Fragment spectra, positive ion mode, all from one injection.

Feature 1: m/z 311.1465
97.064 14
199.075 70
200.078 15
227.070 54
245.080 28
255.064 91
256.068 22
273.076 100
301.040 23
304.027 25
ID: Best ion formula, uncertain: C14H24NaO6+. A better scan would help confirm this. Much of the strong signal is not assigned to this ion. Observed at 3.5 min.

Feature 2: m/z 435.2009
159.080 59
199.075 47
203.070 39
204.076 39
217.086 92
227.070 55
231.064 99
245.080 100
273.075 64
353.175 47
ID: Ion C23H31O8+, likely [M+H]+ of C23H30O8; structure open. (p = 0.80). Observed at 3.6 min.
Peak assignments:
273.075 C15H13O5+ (loss of C8H18O3)
245.080 C14H13O4+ (loss of C9H18O4)
231.064 C13H11O4+
227.070 C14H11O3+
217.086 C13H13O3+
203.070 C12H11O3+
199.075 C13H11O2+
159.080 C11H11O+

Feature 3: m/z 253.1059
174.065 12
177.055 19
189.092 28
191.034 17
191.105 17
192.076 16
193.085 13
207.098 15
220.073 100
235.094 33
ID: Ion C13H17O5+, likely [M+H]+ of C13H16O5; structure open. A better scan would help confirm this. (p = 0.77). Observed at 3.6 min.
Peak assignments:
220.073 C12H12O4+•
193.085 C11H13O3+ (loss of C2H4O2)
191.105 C12H15O2+ (loss of CH2O3)
177.055 C10H9O3+ (loss of C3H8O2)

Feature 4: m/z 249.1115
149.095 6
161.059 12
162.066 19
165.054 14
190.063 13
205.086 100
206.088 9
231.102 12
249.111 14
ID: Reads as calcium adduct ion (CaC9H20N3ONa+). (p = 0.57). Observed at 3.6 min.

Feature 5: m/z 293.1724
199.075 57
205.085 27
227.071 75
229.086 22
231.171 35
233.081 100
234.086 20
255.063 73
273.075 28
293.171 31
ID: Unknown. Observed at 3.6 min.

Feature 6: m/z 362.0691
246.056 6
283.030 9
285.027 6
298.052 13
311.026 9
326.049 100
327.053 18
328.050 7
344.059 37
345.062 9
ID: Best ion formula, uncertain: C11H17NNaO11+. Observed at 3.6 min.

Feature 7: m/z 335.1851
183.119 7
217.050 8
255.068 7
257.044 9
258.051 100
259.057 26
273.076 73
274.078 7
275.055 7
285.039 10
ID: Ion formula C19H27O5+; adduct and structure open. A better scan would help confirm this. Much of the strong signal is not assigned to this ion. Observed at 3.7 min.

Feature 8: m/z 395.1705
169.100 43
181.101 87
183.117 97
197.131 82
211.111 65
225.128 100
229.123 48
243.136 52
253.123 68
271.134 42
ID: Ion formula C20H27O8+; adduct and structure open. (p = 1.00). Observed at 3.7 min.
Peak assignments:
211.111 C15H15O+ (loss of C5H12O7)
197.131 C15H17+ (loss of C5H10O8)
183.117 C14H15+
181.101 C14H13+
169.100 C13H13+

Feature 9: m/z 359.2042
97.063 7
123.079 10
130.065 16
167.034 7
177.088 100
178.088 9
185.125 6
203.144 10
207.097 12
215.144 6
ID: Best ion formula, uncertain: C22H31O2S+. A better scan would help confirm this. Much of the strong signal is not assigned to this ion. Observed at 3.7 min.

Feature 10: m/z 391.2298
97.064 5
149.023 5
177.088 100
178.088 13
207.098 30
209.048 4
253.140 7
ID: No annotation. Observed at 3.7 min.

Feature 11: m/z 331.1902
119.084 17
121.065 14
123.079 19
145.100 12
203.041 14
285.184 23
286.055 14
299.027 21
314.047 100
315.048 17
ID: Ion C20H27O4+, likely [M+H]+ of C20H26O4; structure open. Much of the strong signal is not assigned to this ion. Observed at 3.9 min.

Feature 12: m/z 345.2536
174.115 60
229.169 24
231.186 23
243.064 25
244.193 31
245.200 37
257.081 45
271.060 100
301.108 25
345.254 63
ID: Ion formula C21H33N2O2+; adduct and structure open. A better scan would help confirm this. Much of the strong signal is not assigned to this ion. Observed at 4.0 min.

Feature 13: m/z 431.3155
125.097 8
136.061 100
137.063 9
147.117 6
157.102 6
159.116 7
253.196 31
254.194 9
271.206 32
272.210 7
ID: Best ion formula, uncertain: C27H43O4+. Much of the strong signal is not assigned to this ion. Observed at 4.1 min.

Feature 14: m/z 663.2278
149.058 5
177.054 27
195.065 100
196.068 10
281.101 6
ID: Best ion formula, uncertain: C32H39O15+. (p = 0.51). Observed at 4.2 min.
Peak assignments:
281.101 C14H17O6+
195.065 C10H11O4+
177.054 C10H9O3+
149.058 C9H9O2+

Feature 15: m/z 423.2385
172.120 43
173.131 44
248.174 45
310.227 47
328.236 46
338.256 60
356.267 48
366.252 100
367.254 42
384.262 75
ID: No annotation. Observed at 4.4 min.

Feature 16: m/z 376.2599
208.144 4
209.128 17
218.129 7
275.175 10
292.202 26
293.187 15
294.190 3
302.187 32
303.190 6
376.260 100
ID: [M+H]+ of C21H33N3O3, probably CC(C)(C)C(=O)Nc1cc(NC(=O)C(C)(C)C)cc(NC(=O)C(C)(C)C)c1. Class: Benzene and substituted derivatives. (p = 0.71). Observed at 4.4 min.
Peak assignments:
376.260 C21H34N3O3+ precursor
302.187 C19H26O3+•
293.187 C19H23N3+•
275.175 C16H23N2O2+ (piece *c1cc(NC(=O)C(C)(C)C)cc(NC(=O)C(C)(C)C)c1)
218.129 C14H18O2+•
209.128 C11H17N2O2+ (loss of C10H17NO)
208.144 C11H18N3O+ (loss of C10H16O2)
Possible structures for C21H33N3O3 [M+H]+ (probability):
CC(C)(C)C(=O)Nc1cc(NC(=O)C(C)(C)C)cc(NC(=O)C(C)(C)C)c1 (0.71)
something else (0.29)

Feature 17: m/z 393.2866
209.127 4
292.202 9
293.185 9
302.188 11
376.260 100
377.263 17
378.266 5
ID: Tentatively CC(C)(C)C(=O)Nc1cc(NC(=O)C(C)(C)C)cc(NC(=O)C(C)(C)C)c1 (C21H33N3O3, [M+NH4]+). Class: Benzene and substituted derivatives. (p = 0.67). Observed at 4.4 min.
Peak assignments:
376.260 C21H34N3O3+ (loss of NH3)
293.185 C16H25N2O3+ (loss of C5H12N2)
209.127 C11H17N2O2+ (loss of C10H20N2O)
Possible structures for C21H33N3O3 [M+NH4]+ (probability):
CC(C)(C)C(=O)Nc1cc(NC(=O)C(C)(C)C)cc(NC(=O)C(C)(C)C)c1 (0.67)
N-[3,5-bis(2-methylbutanoylamino)phenyl]-2-methylbutanamide, CCC(C)C(=O)Nc1cc(NC(=O)C(C)CC)cc(NC(=O)C(C)CC)c1 (0.05)
something else (0.28)

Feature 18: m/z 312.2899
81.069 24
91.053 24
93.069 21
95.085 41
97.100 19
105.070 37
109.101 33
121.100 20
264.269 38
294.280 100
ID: Ion formula C19H38NO2+; adduct and structure open. (p = 0.99). Observed at 4.5 min.
Peak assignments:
264.269 C18H34N+ (loss of CH4O2)
121.100 C9H13+ (loss of C10H25NO2)
109.101 C8H13+
105.070 C8H9+
97.100 C7H13+
95.085 C7H11+
93.069 C7H9+
91.053 C7H7+
81.069 C6H9+

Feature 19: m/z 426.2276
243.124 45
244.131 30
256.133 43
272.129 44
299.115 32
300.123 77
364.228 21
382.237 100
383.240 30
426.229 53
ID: Losses from the precursor: CO2 to 382.237. Observed at 4.6 min.

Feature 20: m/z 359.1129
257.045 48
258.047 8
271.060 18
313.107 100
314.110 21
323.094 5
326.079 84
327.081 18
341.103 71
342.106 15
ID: Best ion formula, uncertain: C19H19O7+. This ion alone may not settle the call. Observed at 4.6 min.

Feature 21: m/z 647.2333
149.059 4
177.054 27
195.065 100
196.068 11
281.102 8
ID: Best ion formula, uncertain: C32H39O14+. (p = 0.65). Observed at 4.7 min.
Peak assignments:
281.102 C14H17O6+
195.065 C10H11O4+
177.054 C10H9O3+
149.059 C9H9O2+
Possible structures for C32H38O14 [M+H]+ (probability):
CC1CC(=O)OC(C)Cc2cc(O)cc(O)c2C(=O)OC(C)CC(=O)OC(C)Cc2cc(O)cc(O)c2C(=O)OC(C)CC(=O)O1 (0.35)
Obuticin, CC1CC(=O)OC(C)Cc2cc(O)cc(O)c2C(=O)OC(C)Cc2cc(O)cc(O)c2C(=O)OC(C)CC(=O)OC(C)CC(=O)O1 (0.16)
something else (0.49)

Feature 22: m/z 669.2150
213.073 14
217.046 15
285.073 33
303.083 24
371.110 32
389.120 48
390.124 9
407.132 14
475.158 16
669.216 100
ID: Tentatively CC1CC(=O)OC(C)Cc2cc(O)cc(O)c2C(=O)OC(C)CC(=O)OC(C)Cc2cc(O)cc(O)c2C(=O)OC(C)CC(=O)O1 or a related isomer (C32H38O14, [M+Na]+). Class: Carboxylic acids and derivatives. (p = 0.51). Observed at 4.7 min.
Peak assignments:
669.216 C32H38NaO14+ precursor
475.158 C24H27O10+ (loss of C8H11NaO4)
407.132 C20H23O9+
303.083 C14H16NaO6+
285.073 C14H14NaO5+
217.046 C10H10NaO4+
213.073 C8H14NaO5+
Possible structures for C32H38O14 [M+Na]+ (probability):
CC1CC(=O)OC(C)Cc2cc(O)cc(O)c2C(=O)OC(C)CC(=O)OC(C)Cc2cc(O)cc(O)c2C(=O)OC(C)CC(=O)O1 (0.32)
Obuticin, CC1CC(=O)OC(C)Cc2cc(O)cc(O)c2C(=O)OC(C)Cc2cc(O)cc(O)c2C(=O)OC(C)CC(=O)OC(C)CC(=O)O1 (0.14)
something else (0.54)

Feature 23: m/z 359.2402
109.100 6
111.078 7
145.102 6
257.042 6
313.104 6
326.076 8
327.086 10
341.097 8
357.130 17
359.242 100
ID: Unknown. Observed at 4.7 min.

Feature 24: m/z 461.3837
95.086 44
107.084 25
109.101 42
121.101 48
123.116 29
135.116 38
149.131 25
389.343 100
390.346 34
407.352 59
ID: Ion C26H53O6+, likely [M+H]+ of C26H52O6; structure open. (p = 0.90). Observed at 4.8 min.
Peak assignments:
407.352 C26H47O3+ (loss of 3 H2O)
149.131 C11H17+
135.116 C10H15+
123.116 C9H15+
121.101 C9H13+
109.101 C8H13+
107.084 C8H11+
95.086 C7H11+
Possible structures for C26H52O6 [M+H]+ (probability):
2,16,17,21-tetrahydroxyhexacosanoic acid, CCCCCC(O)CCCC(O)C(O)CCCCCCCCCCCCCC(O)C(=O)O (0.11)
[1,2,2,3,3-pentakis(hydroxymethyl)cycloicosyl]methanol, OCC1(CO)CCCCCCCCCCCCCCCCCC(CO)(CO)C1(CO)CO (0.03)
something else (0.86)

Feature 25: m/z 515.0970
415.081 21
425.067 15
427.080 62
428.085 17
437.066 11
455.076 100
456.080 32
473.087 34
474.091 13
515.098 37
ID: Ion C28H19O10+, likely [M+H]+ of C28H18O10; structure open. (p = 0.88). Observed at 4.9 min.
Peak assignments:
515.098 C28H19O10+ precursor
473.087 C26H17O9+ (loss of C2H2O)
455.076 C26H15O8+ (loss of C2H4O2)
427.080 C25H15O7+ (loss of C3H4O3)
415.081 C24H15O7+ (loss of C4H4O3)
Possible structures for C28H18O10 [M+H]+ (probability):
CC(=O)OC1C2C(=O)c3c(C)cc(O)c4c3C1(COC4=O)C1=C2c2c(C)cc(O)c3c(=O)occ(c23)C1=O (in silico) (0.06)
CC(=O)OC1C2C(=O)c3c(C)cc(O)c4c3C1(COC4=O)c1c2c2c(C)cc(=O)c3coc(O)c(c1=O)c23 (in silico) (0.05)
something else (0.89)

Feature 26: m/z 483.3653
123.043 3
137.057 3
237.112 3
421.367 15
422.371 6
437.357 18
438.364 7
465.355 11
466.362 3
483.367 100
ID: Losses from the precursor: CH2O2 to 437.357. Observed at 4.9 min.

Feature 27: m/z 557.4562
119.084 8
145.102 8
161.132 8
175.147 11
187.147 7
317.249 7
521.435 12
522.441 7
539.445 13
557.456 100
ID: Best ion formula, uncertain: C36H61O4+. (p = 0.81). Observed at 5.1 min.
Peak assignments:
557.456 C36H61O4+ precursor
539.445 C36H59O3+ (loss of H2O)
522.441 C36H58O2+•
521.435 C36H57O2+ (loss of 2 H2O)
187.147 C14H19+
175.147 C13H19+
161.132 C12H17+
119.084 C9H11+

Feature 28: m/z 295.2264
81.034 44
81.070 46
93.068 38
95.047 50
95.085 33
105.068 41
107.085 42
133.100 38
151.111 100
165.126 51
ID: A weak lead: FA 18:3;O, C18H30O3, [M+H]+. (p = 0.69). Observed at 5.2 min.
Peak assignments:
165.126 C11H17O+ (loss of C7H14O2)
151.111 C10H15O+ (loss of C8H16O2)
133.100 C10H13+ (loss of C8H18O3)
107.085 C8H11+ (loss of C10H20O3)
95.085 C7H11+
81.070 C6H9+
81.034 C5H5O+

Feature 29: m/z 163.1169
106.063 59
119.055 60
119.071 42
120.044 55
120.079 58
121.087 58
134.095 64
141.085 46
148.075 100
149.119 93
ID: Unassigned. Observed at 5.2 min.

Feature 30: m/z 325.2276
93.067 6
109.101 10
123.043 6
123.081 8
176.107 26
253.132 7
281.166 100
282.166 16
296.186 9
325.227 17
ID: Ion formula C21H29N2O+; adduct and structure open. A better scan would help confirm this. Observed at 5.2 min.

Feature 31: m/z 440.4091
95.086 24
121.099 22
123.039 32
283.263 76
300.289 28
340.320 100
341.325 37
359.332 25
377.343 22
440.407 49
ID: Best ion formula, uncertain: C27H54NO3+. (p = 0.59). Observed at 5.2 min.
Peak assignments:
440.407 C27H54NO3+ precursor
340.320 C21H42NO2+ (loss of C6H12O)
300.289 C18H38NO2+ (loss of C9H16O)
283.263 C18H35O2+ (loss of C9H19NO)
95.086 C7H11+

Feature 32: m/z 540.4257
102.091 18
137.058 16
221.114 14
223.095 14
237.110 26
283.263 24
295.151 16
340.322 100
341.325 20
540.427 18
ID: Best ion formula, uncertain: C31H58NO6+. Observed at 5.4 min.

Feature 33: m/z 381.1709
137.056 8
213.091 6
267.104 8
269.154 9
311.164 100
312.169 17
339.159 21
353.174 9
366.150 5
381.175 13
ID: Ion C23H25O5+, likely [M+H]+ of C23H24O5; structure open. (p = 0.88). Observed at 5.4 min.
Peak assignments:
353.174 C22H25O4+ (loss of CO)
339.159 C21H23O4+ (loss of C2H2O)
311.164 C20H23O3+ (loss of C3H2O2)
Possible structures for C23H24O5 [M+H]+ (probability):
rotiorin, CCC(C)C=C(C)C=CC1=CC2=CC3=C(C(C)=O)C(=O)OC3(C)C(=O)C2=CO1 (0.35)
CCC(C)C=C(C)C=CC1=CC2=CC(=O)C3(C)OC(=O)C(C(C)=O)=C3C2=CO1 (0.20)
something else (0.45)

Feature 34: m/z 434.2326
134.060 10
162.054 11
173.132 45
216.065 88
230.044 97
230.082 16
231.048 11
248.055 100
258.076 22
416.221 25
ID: Ion C27H32NO4+, likely [M+H]+ of C27H31NO4; structure open. (p = 0.88). Observed at 5.5 min.
Peak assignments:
416.221 C27H30NO3+ (loss of H2O)
258.076 C14H12NO4+ (loss of C13H20)
230.044 C12H8NO4+
216.065 C12H10NO3+
173.132 C13H17+
162.054 C9H8NO2+
134.060 C8H8NO+
Possible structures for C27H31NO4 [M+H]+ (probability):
Ilicicolin H, CC=CC1C(C(=O)c2c(O)ncc(-c3ccc(O)cc3)c2O)C=C(C)C2CCC(C)CC21 (0.50)
CC1CCC2C(C=CC(C)C2(C)C=CC(=O)c2c(O)c(-c3ccc(O)cc3)c[nH]c2=O)C1 (0.08)
something else (0.42)

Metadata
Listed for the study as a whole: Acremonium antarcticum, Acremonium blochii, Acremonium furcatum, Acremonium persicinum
Acquired on: impact HD
Study design: Fungal isolates from a culture collection were grown on a Cheerios-based medium and profiled by LC-MS/MS for molecular networking. The runs include many fungal isolates, medium-only Cheerios controls, blanks and pooled QC.
Preparation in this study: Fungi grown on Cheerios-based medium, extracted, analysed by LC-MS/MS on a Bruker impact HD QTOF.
Medium: Cheerios-based medium
Method: LC-MS/MS, Bruker impact HD
Title: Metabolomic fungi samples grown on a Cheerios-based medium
Tags: Metabolomic, fungi, Microbes, Cheerios
